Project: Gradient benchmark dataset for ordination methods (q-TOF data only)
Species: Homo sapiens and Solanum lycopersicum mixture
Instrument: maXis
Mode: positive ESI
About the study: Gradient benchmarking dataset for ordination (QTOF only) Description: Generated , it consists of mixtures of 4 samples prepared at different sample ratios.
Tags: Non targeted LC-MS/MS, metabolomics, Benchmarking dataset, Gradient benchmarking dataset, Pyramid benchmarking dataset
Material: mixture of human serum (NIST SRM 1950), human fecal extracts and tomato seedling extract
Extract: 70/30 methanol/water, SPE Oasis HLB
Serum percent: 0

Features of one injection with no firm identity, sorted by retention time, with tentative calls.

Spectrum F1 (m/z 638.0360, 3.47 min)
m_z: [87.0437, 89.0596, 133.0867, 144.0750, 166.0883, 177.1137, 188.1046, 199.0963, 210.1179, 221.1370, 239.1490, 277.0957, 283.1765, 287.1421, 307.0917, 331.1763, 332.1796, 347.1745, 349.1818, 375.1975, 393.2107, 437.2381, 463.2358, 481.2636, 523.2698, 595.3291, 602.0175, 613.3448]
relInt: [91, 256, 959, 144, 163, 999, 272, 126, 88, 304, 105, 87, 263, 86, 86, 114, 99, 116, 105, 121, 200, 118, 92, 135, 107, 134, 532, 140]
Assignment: Small ions: 133.0867 C6H13O3+, 89.0596 C4H9O2+, 87.0437 C4H7O2+.

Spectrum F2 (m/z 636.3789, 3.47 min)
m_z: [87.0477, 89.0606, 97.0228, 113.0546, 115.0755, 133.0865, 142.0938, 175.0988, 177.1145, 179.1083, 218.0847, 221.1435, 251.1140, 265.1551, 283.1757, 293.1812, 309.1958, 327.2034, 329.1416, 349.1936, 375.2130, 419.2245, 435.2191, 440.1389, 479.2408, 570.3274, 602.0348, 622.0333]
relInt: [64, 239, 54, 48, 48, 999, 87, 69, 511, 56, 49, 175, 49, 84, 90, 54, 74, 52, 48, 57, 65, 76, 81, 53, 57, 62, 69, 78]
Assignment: Small ions: 133.0865 C6H13O3+, 89.0606 C4H9O2+.

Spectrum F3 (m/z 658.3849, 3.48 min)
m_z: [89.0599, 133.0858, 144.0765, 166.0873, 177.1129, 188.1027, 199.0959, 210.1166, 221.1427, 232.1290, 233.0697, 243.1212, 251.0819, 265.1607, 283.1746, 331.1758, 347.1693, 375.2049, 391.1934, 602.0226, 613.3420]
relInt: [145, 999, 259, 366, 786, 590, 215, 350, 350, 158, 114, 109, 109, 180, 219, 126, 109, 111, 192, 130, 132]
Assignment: Small ions: 166.0873 C9H12NO2+, 144.0765 C5H10N3O2+, 89.0599 C4H9O2+.

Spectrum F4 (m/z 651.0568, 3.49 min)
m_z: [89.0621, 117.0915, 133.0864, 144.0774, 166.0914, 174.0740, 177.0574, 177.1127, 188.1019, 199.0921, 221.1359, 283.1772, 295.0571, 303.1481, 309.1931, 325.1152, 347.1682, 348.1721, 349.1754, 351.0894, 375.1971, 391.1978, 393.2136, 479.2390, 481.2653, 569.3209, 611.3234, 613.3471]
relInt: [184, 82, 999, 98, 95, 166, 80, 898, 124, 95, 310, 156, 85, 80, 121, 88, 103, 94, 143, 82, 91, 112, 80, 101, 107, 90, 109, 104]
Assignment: Small ions: 133.0864 C6H13O3+, 117.0915 C6H13O2+.

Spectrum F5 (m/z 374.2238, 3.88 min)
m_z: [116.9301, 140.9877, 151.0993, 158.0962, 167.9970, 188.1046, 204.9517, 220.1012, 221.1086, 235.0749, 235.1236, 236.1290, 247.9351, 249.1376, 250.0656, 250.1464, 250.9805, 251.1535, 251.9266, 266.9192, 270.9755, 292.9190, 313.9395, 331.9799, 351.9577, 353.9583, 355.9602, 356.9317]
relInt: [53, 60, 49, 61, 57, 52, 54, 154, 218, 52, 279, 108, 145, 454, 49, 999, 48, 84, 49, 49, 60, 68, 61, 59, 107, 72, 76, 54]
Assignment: Small ions: 158.0962 C11H12N+. Formula candidates: C24H28N3O+ 0.38.

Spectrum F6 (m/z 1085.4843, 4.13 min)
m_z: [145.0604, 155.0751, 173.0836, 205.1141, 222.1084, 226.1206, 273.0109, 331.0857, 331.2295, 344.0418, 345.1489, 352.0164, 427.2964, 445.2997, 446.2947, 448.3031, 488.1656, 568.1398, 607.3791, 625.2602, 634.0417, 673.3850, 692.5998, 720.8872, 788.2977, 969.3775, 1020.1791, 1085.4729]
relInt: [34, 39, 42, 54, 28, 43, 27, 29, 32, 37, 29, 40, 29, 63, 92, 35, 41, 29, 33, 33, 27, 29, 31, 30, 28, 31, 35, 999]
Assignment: Ion formula C50H78NaO24+; adduct and structure open. Another ion of the same compound would help confirm this.

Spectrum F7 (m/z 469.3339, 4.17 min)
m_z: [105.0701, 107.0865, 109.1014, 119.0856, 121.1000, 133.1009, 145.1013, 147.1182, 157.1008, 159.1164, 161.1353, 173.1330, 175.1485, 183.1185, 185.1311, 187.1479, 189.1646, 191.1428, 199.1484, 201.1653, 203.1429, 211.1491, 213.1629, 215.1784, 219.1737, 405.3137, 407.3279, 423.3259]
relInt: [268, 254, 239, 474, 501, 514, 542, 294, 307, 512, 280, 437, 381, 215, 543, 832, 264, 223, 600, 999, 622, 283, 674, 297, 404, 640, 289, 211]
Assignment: Ion formula C30H45O4+; adduct and structure open. Class: Prenol lipids.
Peaks:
  m/z 423.3259 C29H43O2+
  m/z 405.3137 C29H41O+
  m/z 219.1737 C15H23O+
  m/z 213.1629 C16H21+
  m/z 211.1491 C16H19+
  m/z 203.1429 C14H19O+
  m/z 199.1484 C15H19+
  m/z 191.1428 C13H19O+
  m/z 189.1646 C14H21+
  m/z 187.1479 C14H19+
  m/z 175.1485 C13H19+
  m/z 173.1330 C13H17+
  m/z 159.1164 C12H15+
  m/z 157.1008 C12H13+
  m/z 145.1013 C11H13+
  m/z 133.1009 C10H13+
  m/z 119.0856 C9H11+
  m/z 109.1014 C8H13+
  m/z 107.0865 C8H11+
  m/z 105.0701 C8H9+

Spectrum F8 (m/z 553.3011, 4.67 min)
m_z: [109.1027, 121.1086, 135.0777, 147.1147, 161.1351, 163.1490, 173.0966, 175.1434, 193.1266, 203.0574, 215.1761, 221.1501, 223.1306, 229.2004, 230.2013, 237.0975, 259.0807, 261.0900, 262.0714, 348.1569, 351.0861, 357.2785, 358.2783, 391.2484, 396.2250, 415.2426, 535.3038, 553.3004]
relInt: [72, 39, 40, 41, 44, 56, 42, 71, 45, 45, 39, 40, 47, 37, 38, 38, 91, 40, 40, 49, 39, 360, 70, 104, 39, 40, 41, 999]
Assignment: Mass differences fit C6H10O5 to 391.2484. Small ions: 163.1490 C12H19+.
